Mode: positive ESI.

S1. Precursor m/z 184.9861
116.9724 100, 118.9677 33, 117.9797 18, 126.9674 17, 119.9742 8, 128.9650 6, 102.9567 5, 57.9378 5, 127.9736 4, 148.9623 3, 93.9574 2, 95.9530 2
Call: Likely inorganic or metal-containing ion. Estimated probability 0.80. Observed at 721 s.

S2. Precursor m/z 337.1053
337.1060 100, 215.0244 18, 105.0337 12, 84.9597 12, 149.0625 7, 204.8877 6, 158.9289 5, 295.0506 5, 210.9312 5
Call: Ion formula probably C18H18NaO5+. A better scan would help confirm this. Observed at 739 s.

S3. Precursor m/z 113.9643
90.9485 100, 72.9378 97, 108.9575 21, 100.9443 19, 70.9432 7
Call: Likely inorganic or metal-containing ion. Estimated probability 0.80. Observed at 744 s.

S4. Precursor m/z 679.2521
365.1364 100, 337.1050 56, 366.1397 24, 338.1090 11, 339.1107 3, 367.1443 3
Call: Ranked ion formulas (unconfirmed): C40H39O10+ 0.13. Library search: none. Observed at 748 s.

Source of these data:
Source: Homo sapiens
MS platform: maXis
Preparation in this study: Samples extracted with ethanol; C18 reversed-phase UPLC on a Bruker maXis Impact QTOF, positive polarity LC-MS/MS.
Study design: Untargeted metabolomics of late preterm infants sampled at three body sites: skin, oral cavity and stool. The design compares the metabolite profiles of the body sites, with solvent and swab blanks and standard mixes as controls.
Run details: material: oral cavity swab; clinical group: healthy late preterm infant; method: C18 RP-UPLC maXis Impact positive mode
